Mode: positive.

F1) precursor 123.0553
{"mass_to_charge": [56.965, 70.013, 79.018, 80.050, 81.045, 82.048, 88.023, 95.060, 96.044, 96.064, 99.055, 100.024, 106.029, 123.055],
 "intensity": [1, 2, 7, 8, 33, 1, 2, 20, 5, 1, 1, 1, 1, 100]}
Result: Likely formula C6H6N2O ([M+H]+, ion C6H7N2O+). Estimated probability 0.85. Elutes at 17 s.
Fragment ions: 123.055: C6H7N2O+ precursor; 96.044: C5H6NO+; 95.060: C5H7N2+; 81.045: C4H5N2+; 80.050: C5H6N+; 79.018: C5H3O+
Candidates, with the chance of each: 2-Acetylpyrazine, CC(=O)c1cnccn1 as [M+H]+, p=0.40; imidazole propionate, O=C(O)CCc1c[nH]cn1 as [M+H-H2O]+, p=0.07; something else, p=0.53

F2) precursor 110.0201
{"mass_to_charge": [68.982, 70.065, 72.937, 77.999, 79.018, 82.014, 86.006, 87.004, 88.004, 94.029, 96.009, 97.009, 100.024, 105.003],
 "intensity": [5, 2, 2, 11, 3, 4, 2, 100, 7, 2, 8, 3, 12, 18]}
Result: Likely magnesium adduct ion: MgC2H4N3O+. Estimated probability 0.91. Elutes at 6 s.

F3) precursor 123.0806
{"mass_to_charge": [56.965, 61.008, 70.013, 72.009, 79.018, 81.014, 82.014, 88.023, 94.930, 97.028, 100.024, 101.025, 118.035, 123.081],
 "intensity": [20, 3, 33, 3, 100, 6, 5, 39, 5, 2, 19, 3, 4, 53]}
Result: Likely formula C8H10O ([M+H]+, ion C8H11O+). Elutes at 13 s.

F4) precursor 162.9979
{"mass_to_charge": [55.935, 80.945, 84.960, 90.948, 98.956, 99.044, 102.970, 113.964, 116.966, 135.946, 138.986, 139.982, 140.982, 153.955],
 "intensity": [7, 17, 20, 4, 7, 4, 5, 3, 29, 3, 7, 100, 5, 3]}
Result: Reads as inorganic or metal-containing ion. Estimated probability 0.80. Elutes at 5 s.

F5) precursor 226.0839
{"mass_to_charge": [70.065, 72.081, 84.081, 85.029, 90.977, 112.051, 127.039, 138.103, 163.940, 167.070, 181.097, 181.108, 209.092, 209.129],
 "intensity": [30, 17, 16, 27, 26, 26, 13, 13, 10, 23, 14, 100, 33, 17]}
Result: Best ion formula, uncertain: C9H17KNO3+. This ion alone may not settle the call. Elutes at 26 s.

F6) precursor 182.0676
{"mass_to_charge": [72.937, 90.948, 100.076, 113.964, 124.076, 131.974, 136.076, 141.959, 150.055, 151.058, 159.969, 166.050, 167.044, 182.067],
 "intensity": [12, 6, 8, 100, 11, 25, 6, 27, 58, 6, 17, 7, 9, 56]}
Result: By mass alone: 136.076 C8H10NO+, 124.076 C7H10NO+, 100.076 C5H10NO+. Elutes at 25 s.

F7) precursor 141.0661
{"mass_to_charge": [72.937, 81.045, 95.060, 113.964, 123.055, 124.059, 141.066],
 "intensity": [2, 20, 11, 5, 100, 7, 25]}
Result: Tentatively imidazole propionate, O=C(O)CCc1c[nH]cn1 (C6H8N2O2, [M+H]+). Likely class: Azoles. Estimated probability 0.53. Elutes at 17 s.
Fragment ions: 141.066: C6H9N2O2+ precursor; 123.055: C6H7N2O+; 95.060: C5H7N2+; 81.045: C4H5N2+
Candidates for C6H8N2O2 [M+H]+, with the chance of each: imidazole propionate, O=C(O)CCc1c[nH]cn1, p=0.53; 2-(1,2-dihydropyrazin-2-yl)acetic acid, O=C(O)CC1C=NC=CN1, p=0.05; something else, p=0.42

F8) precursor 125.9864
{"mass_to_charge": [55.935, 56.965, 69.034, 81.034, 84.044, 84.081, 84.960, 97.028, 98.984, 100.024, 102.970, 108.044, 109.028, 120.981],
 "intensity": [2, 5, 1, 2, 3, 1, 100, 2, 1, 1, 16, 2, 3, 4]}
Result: Likely calcium adduct ion: CaC3H4NO2+. Estimated probability 0.65. Elutes at 21 s.

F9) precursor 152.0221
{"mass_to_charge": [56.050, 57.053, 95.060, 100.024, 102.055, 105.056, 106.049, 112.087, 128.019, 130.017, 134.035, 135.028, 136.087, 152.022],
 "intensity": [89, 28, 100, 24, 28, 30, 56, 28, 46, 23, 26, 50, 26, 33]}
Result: Best ion formula, uncertain: C4H7KN3O+. This ion alone may not settle the call. Much of the strong signal is not assigned to this ion. Elutes at 16 s.

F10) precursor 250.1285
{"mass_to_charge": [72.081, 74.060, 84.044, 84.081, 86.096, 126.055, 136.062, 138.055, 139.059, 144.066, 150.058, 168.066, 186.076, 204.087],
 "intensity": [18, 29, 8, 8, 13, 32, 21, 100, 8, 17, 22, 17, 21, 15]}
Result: Tentatively CCOC1OC(CO)C(O)C(O)C1NC(C)=O (C10H19NO6, [M+H]+). Likely class: Organooxygen compounds. Estimated probability 0.60. Elutes at 24 s.
Fragment ions: 204.087: C8H14NO5+; 186.076: C8H12NO4+; 168.066: C8H10NO3+; 144.066: C6H10NO3+; 138.055: C7H8NO2+; 126.055: C6H8NO2+; 86.096: C5H12N+; 84.081: C5H10N+; 84.044: C4H6NO+; 74.060: C3H8NO+; 72.081: C4H10N+
Candidates for C10H19NO6 [M+H]+, with the chance of each: CCOC1OC(CO)C(O)C(O)C1NC(C)=O, p=0.60; something else, p=0.40

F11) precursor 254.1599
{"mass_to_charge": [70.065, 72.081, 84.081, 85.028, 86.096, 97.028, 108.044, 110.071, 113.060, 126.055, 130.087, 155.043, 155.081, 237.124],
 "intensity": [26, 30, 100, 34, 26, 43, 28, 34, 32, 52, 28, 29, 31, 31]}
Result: Best ion formula, uncertain: C10H24NO6+. Estimated probability 0.52. Elutes at 20 s.
Fragment ions: 130.087: C6H12NO2+; 126.055: C6H8NO2+; 113.060: C6H9O2+; 108.044: C6H6NO+; 97.028: C5H5O2+; 86.096: C5H12N+; 85.028: C4H5O2+; 84.081: C5H10N+; 72.081: C4H10N+; 70.065: C4H8N+

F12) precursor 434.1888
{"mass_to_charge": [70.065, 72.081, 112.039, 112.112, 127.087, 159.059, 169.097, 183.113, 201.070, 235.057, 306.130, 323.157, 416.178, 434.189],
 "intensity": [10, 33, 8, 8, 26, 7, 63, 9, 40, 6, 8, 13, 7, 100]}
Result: Likely formula C17H31N5O4S2 ([M+H]+, ion C17H32N5O4S2+). Likely class: Carboxylic acids and derivatives. Estimated probability 0.87. Elutes at 24 s.
Fragment ions: 434.189: C17H32N5O4S2+ precursor; 416.178: C17H30N5O3S2+; 323.157: C12H27N4O2S2+; 306.130: C12H24N3O2S2+; 183.113: C9H15N2O2+; 169.097: C8H13N2O2+; 159.059: C6H11N2OS+; 127.087: C6H11N2O+; 112.112: C7H14N+; 112.039: C5H6NO2+; 72.081: C4H10N+; 70.065: C4H8N+

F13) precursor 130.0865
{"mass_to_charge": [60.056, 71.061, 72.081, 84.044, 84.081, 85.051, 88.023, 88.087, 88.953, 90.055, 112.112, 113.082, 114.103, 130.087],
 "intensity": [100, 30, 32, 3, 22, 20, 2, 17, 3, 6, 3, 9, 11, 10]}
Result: Best ion formula, uncertain: C6H12NO2+. A better scan would help confirm this. Estimated probability 0.90. Elutes at 14 s.
Fragment ions: 130.087: C6H12NO2+ precursor; 90.055: C3H8NO2+; 84.081: C5H10N+; 72.081: C4H10N+

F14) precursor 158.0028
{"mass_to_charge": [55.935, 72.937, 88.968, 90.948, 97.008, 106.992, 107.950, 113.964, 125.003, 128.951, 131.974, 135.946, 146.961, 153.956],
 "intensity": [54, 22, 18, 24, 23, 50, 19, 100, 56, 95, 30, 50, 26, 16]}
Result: Reads as inorganic or metal-containing ion. Estimated probability 0.80. Elutes at 10 s.

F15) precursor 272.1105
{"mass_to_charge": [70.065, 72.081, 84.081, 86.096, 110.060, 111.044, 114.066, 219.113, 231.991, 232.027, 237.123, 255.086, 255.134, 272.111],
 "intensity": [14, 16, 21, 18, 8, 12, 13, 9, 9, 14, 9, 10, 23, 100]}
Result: Composition C10H19NNaO6+; not identified further. This ion alone may not settle the call. Elutes at 23 s.

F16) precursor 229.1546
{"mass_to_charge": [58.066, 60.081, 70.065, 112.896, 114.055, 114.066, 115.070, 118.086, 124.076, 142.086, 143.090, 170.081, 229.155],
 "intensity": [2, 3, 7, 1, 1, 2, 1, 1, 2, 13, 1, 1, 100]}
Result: [M]+ of C11H21N2O3, probably Tmap, CC(C(=O)N1CCCC1C(=O)[O-])[N+](C)(C)C. Likely class: Carboxylic acids and derivatives. Estimated probability 0.70. Elutes at 17 s.
Fragment ions: 229.155: C11H21N2O3+ precursor; 170.081: C8H12NO3+; 142.086: C7H12NO2+; 124.076: C7H10NO+; 118.086: C5H12NO2+; 114.055: C5H8NO2+; 70.065: C4H8N+ pyrrolinium (proline/pyrrolidine immonium); 60.081: C3H10N+ protonated trimethylamine; 58.066: C3H8N+
Candidates for C11H20N2O3 [M]+, with the chance of each: Tmap, CC(C(=O)N1CCCC1C(=O)[O-])[N+](C)(C)C, p=0.70; something else, p=0.30

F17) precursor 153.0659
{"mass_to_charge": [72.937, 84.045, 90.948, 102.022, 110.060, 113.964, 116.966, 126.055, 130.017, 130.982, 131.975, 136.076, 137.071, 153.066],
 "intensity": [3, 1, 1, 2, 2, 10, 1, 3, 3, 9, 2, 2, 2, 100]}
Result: Likely formula C7H8N2O2 ([M+H]+, ion C7H9N2O2+). Elutes at 24 s.

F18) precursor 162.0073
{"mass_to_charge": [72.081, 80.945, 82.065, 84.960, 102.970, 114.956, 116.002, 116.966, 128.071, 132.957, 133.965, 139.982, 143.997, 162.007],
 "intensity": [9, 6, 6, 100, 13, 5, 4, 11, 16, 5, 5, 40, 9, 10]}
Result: Reads as inorganic or metal-containing ion. Estimated probability 0.80. Elutes at 12 s.

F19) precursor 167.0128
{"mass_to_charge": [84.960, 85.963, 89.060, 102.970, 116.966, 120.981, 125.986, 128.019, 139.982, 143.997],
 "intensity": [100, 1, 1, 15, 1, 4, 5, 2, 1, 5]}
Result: Reads as inorganic or metal-containing ion. Estimated probability 0.80. Elutes at 6 s.

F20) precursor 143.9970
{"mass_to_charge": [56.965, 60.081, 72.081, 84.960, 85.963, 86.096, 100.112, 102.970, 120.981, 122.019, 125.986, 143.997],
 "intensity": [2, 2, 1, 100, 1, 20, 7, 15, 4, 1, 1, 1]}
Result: Reads as inorganic or metal-containing ion. A better scan would help confirm this. Estimated probability 0.78. Elutes at 13 s.

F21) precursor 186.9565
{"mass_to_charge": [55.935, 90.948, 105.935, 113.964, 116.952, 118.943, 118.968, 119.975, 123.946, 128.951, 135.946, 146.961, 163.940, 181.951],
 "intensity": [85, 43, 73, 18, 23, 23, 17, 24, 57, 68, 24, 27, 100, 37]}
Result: Reads as inorganic or metal-containing ion. Estimated probability 0.80. Elutes at 6 s.

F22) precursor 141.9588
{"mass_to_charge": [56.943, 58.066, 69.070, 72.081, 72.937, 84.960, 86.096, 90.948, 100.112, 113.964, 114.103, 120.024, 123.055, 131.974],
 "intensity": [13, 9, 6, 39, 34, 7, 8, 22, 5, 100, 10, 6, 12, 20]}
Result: Reads as inorganic or metal-containing ion. Estimated probability 0.80. Elutes at 21 s.

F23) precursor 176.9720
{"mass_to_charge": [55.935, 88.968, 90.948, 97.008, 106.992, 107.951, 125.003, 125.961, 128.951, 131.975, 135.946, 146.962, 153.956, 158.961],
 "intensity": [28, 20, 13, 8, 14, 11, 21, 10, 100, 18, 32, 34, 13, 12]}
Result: Reads as inorganic or metal-containing ion. Estimated probability 0.80. Elutes at 6 s.

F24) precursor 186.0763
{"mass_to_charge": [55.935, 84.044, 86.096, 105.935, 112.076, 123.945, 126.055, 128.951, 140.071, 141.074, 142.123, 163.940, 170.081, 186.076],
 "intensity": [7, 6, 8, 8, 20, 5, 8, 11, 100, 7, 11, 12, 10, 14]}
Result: Composition C8H12NO4+; not identified further. A better scan would help confirm this. Estimated probability 0.97. Elutes at 25 s.
Fragment ions: 186.076: C8H12NO4+ precursor; 140.071: C7H10NO2+; 126.055: C6H8NO2+; 112.076: C6H10NO+; 86.096: C5H12N+; 84.044: C4H6NO+
Candidates for C8H11NO4 [M+H]+, with the chance of each: 1-(2-oxopropanoyl)pyrrolidine-2-carboxylic acid, CC(=O)C(=O)N1CCCC1C(=O)O, p=0.13; something else, p=0.87

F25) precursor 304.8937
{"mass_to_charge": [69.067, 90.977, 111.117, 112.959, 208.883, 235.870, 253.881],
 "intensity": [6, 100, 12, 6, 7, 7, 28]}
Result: Reads as inorganic or metal-containing ion. Estimated probability 0.80. Elutes at 7 s.

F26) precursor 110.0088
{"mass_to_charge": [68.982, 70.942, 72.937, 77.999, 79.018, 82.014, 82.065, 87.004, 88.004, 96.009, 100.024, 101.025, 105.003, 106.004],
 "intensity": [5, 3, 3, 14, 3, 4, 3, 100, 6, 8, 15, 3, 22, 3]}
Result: Likely magnesium adduct ion: MgC3H4NO2+. Estimated probability 0.94. Elutes at 7 s.

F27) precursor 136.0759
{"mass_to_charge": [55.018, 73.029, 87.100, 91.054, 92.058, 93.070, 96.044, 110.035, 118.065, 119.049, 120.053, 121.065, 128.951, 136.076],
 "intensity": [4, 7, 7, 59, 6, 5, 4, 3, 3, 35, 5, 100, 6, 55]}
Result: Composition C8H10NO+; not identified further. May be an in-source fragment. Elutes at 22 s.

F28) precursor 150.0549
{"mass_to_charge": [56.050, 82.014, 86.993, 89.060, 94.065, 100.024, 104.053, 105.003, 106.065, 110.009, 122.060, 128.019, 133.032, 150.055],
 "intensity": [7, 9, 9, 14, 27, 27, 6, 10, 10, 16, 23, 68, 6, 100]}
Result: Best ion formula, uncertain: C8H8NO2+. Elutes at 25 s.

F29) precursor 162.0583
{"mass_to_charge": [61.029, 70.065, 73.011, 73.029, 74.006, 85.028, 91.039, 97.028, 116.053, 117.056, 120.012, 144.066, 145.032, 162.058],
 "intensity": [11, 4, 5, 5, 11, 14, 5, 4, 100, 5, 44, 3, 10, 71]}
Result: Tentatively S-allyl-L-cysteine, C=CCSCC(N)C(=O)O (C6H11NO2S, [M+H]+). Likely class: Carboxylic acids and derivatives. Estimated probability 0.56. Elutes at 20 s.
Fragment ions: 162.058: C6H12NO2S+ precursor; 145.032: C6H9O2S+; 120.012: C3H6NO2S+; 116.053: C5H10NS+; 85.028: C4H5O2+; 74.006: C2H4NS+; 73.029: C3H5O2+; 73.011: C3H5S+; 70.065: C4H8N+; 61.029: C2H5O2+
Candidates for C6H11NO2S [M+H]+, with the chance of each: S-allyl-L-cysteine, C=CCSCC(N)C(=O)O, p=0.56; 6-methylthiomorpholine-3-carboxylic acid, CC1CNC(C(=O)O)CS1, p=0.05; 5-methylthiomorpholine-3-carboxylic acid, CC1CSCC(C(=O)O)N1, p=0.03; something else, p=0.36

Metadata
Species: Homo sapiens
MS platform: Q Exactive
Preparation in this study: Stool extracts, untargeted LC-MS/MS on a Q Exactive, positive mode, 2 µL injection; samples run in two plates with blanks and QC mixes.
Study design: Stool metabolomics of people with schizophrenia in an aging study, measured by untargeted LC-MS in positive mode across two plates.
Method: positive mode, Q Exactive
Clinical group: schizophrenia
Material: stool
Data set: Schizophrenia and aging study
Repository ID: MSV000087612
